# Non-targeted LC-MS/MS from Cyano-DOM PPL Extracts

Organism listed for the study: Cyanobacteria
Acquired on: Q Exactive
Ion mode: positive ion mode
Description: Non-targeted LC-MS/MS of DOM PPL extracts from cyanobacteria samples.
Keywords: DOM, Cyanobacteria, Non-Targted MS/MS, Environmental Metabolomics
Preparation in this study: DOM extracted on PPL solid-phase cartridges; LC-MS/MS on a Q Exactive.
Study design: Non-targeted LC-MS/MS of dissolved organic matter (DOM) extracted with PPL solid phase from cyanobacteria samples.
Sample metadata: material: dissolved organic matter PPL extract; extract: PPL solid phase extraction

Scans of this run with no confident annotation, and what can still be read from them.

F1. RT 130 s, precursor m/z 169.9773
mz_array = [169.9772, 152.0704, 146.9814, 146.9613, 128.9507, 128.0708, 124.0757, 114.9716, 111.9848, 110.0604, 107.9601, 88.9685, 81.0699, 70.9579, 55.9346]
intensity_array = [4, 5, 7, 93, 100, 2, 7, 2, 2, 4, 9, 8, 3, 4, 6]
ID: Reads as inorganic or metal-containing ion.

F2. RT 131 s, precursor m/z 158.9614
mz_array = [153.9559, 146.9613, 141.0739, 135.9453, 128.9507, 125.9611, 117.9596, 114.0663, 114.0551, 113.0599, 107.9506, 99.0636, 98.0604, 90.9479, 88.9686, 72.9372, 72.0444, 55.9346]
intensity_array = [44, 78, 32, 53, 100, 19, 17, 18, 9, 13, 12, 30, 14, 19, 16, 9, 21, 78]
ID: Reads as inorganic or metal-containing ion.

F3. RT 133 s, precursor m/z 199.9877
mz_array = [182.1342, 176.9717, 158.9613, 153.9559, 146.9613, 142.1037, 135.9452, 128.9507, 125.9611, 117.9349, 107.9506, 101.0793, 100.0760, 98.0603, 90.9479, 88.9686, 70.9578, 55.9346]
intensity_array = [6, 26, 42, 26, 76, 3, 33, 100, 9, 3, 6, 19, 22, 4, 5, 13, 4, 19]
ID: Reads as inorganic or metal-containing ion.

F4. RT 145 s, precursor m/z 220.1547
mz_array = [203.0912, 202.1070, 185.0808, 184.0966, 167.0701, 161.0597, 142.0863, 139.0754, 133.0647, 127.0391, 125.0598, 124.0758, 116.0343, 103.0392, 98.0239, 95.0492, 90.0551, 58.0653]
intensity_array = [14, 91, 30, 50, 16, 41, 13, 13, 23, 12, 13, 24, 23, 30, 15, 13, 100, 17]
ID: Likely formula C10H22NO4 ([M]+, ion C10H22NO4+). A better scan would help confirm this.
Peak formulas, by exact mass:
- 58.0653 C3H8N+ (C7H14O4 lost)
- 90.0551 C3H8NO2+ (C7H14O2 lost)
- 95.0492 C6H7O+ (C4H15NO3 lost)
- 98.0239 C4H4NO2+ (C6H18O2 lost)
- 103.0392 C4H7O3+ (C6H15NO lost)
- 116.0343 C4H6NO3+ (C6H16O lost)
- 124.0758 C7H10NO+ (C3H12O3 lost)
- 125.0598 C7H9O2+ (C3H13NO2 lost)
- 139.0754 C8H11O2+ (C2H11NO2 lost)
- 142.0863 C7H12NO2+ (C3H10O2 lost)

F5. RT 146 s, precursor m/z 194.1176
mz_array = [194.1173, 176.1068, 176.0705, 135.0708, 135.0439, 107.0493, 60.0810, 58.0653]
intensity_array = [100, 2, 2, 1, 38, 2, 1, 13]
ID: Tentatively (4-carboxyphenyl)methyl-trimethylazanium, C[N+](C)(C)Cc1ccc(C(=O)O)cc1 or a related isomer (C11H16NO2, [M]+).
Candidates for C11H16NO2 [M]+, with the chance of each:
- (4-carboxyphenyl)methyl-trimethylazanium, C[N+](C)(C)Cc1ccc(C(=O)O)cc1: 35%
- (3-carboxyphenyl)methyl-trimethylazanium, C[N+](C)(C)Cc1cccc(C(=O)O)c1: 6%
- none of these: 59%
Peak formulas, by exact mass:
- 58.0653 C3H8N+ (C8H8O2 lost)
- 107.0493 C7H7O+ (C4H9NO lost)
- 135.0439 C8H7O2+ (C3H9N lost)
- 176.1068 C11H14NO+ (H2O lost)
- 194.1173 precursor

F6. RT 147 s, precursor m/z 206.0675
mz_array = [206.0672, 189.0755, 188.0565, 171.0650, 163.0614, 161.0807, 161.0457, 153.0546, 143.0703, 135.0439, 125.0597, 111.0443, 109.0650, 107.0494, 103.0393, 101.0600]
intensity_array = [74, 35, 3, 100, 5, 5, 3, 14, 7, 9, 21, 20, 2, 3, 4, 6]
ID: Tentative composition C8H8N5O2+. May be an in-source fragment. Some main peaks are unassigned, so the spectrum may be mixed.

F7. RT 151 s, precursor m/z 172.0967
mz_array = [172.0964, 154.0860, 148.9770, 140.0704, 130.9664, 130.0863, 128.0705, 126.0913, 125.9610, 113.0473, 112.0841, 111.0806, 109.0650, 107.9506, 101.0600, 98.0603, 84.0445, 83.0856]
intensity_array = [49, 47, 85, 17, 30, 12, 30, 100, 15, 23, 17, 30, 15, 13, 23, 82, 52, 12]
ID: Tentative composition C8H14NO3+.
Peak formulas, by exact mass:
- 83.0856 C6H11+ (C2H3NO3 lost)
- 84.0445 C4H6NO+ (C4H8O2 lost)
- 98.0603 C5H8NO+ (C3H6O2 lost)
- 101.0600 C5H9O2+ (C3H5NO lost)
- 109.0650 C7H9O+ (CH5NO2 lost)
- 111.0806 C7H11O+ (CH3NO2 lost)
- 126.0913 C7H12NO+ (CH2O2 lost)
- 128.0705 C6H10NO2+ (C2H4O lost)
- 130.0863 C6H12NO2+ (C2H2O lost)
- 140.0704 C7H10NO2+ (CH4O lost)
- 154.0860 C8H12NO2+ (H2O lost)
- 172.0964 precursor

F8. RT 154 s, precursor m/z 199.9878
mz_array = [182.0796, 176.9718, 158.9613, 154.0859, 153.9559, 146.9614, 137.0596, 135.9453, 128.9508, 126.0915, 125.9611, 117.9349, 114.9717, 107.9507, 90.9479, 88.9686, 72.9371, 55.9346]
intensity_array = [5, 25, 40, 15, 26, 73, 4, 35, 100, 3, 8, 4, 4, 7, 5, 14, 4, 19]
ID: Reads as inorganic or metal-containing ion.

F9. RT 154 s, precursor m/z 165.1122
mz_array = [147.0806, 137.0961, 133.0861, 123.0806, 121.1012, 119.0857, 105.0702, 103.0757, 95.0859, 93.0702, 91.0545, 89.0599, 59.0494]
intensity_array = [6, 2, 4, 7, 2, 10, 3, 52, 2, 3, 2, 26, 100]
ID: Likely Triethylene glycol monomethyl ether, COCCOCCOCCO (C7H16O4, [M+H]+). Likely class: Organooxygen compounds.
Candidates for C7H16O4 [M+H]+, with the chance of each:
- Triethylene glycol monomethyl ether, COCCOCCOCCO: 74%
- none of these: 26%
Peak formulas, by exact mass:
- 59.0494 C3H7O+ (C4H10O3 lost)
- 89.0599 C4H9O2+ (C3H8O2 lost)
- 103.0757 C5H11O2+ (*CCOCCOC)

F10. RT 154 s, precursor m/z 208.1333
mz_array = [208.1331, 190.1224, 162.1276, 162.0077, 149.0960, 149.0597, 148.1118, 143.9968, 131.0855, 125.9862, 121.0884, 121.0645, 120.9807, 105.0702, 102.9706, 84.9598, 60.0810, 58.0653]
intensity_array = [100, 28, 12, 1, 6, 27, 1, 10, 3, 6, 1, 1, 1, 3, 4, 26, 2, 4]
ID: Ion formula C12H18NO2+; adduct and structure open. A better scan would help confirm this.
Peak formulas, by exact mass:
- 58.0653 C3H8N+ (C9H10O2 lost)
- 60.0810 C3H10N+ (C9H8O2 lost)
- 105.0702 C8H9+ (C4H9NO2 lost)
- 131.0855 C10H11+ (C2H7NO2 lost)
- 149.0597 C9H9O2+ (C3H9N lost)
- 149.0960 C10H13O+ (C2H5NO lost)
- 162.1276 C11H16N+ (CH2O2 lost)
- 190.1224 C12H16NO+ (H2O lost)
- 208.1331 precursor

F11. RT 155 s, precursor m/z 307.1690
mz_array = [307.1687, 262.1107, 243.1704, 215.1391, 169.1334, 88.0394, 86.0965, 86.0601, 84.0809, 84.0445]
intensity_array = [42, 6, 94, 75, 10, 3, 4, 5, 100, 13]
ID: Candidate ion formulas, none certain: C13H27N2O4S+, score 0.84. The first would be C13H26N2O4S as [M+H]+. Under C13H27N2O4S+: peaks explained: 262.1107 C11H20NO4S+, 243.1704 C12H23N2O3+, 215.1391 C10H19N2O3+, 169.1334 C9H17N2O+, 86.0601 C4H8NO+, 84.0809 C5H10N+, 84.0445 C4H6NO+.

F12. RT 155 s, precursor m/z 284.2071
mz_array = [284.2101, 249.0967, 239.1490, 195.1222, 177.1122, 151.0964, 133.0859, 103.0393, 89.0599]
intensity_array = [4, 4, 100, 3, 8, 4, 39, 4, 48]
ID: [M+NH4]+ of C12H26O6; best candidate, uncertain: 3,6,9,12,15-Pentaoxaheptadecan-1-ol, CCOCCOCCOCCOCCOCCO. Likely class: Organooxygen compounds.
Candidates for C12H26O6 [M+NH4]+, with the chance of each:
- 3,6,9,12,15-Pentaoxaheptadecan-1-ol, CCOCCOCCOCCOCCOCCO: 54%
- none of these: 46%
Peak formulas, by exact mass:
- 89.0599 C4H9O2+ (C8H21NO4 lost)
- 103.0393 C4H7O3+ (C8H23NO3 lost)
- 133.0859 C6H13O3+ (C6H17NO3 lost)
- 239.1490 C10H23O6+ (C2H7N lost)
- 284.2101 precursor

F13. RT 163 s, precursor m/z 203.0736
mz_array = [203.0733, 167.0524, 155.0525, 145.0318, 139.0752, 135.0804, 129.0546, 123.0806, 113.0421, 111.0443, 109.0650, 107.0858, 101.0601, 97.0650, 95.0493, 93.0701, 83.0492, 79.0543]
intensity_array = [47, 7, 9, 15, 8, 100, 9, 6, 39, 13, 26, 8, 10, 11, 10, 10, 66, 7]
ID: Candidate ion formulas, none certain: C9H15O3S+, score 0.89. Under C9H15O3S+: main product ions: 167.0524 C9H11OS+, 155.0525 C8H11OS+, 145.0318 C6H9O2S+, 139.0752 C8H11O2+, 135.0804 C9H11O+, 129.0546 C6H9O3+, 113.0421 C6H9S+, 111.0443 C6H7O2+, 109.0650 C7H9O+, 107.0858 C8H11+, 101.0601 C5H9O2+, 97.0650 C6H9O+, 95.0493 C6H7O+, 93.0701 C7H9+, 83.0492 C5H7O+, 79.0543 C6H7+.

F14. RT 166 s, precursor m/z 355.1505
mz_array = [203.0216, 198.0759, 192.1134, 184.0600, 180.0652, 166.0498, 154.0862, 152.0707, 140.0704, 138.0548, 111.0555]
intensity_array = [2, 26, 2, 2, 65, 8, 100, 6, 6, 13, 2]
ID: Likely formula C16H22N2O7 ([M+H]+, ion C16H23N2O7+). A better scan would help confirm this.
Peak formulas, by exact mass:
- 138.0548 C7H8NO2+
- 140.0704 C7H10NO2+
- 152.0707 C8H10NO2+
- 154.0862 C8H12NO2+
- 166.0498 C8H8NO3+ (C8H15NO4 lost)
- 180.0652 C9H10NO3+ (C7H13NO4 lost)
- 198.0759 C9H12NO4+ (C7H11NO3 lost)

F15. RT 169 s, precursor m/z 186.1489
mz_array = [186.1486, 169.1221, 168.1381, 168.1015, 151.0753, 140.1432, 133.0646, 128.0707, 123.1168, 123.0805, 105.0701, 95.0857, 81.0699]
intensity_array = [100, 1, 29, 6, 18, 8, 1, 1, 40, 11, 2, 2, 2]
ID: Likely formula C10H19NO2 ([M+H]+, ion C10H20NO2+).
Peak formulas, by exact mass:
- 81.0699 C6H9+ (C4H11NO2 lost)
- 95.0857 C7H11+ (C3H9NO2 lost)
- 105.0701 C8H9+ (C2H11NO2 lost)
- 123.1168 C9H15+ (CH5NO2 lost)
- 140.1432 C9H18N+ (CH2O2 lost)
- 168.1381 C10H18NO+ (H2O lost)
- 186.1486 precursor
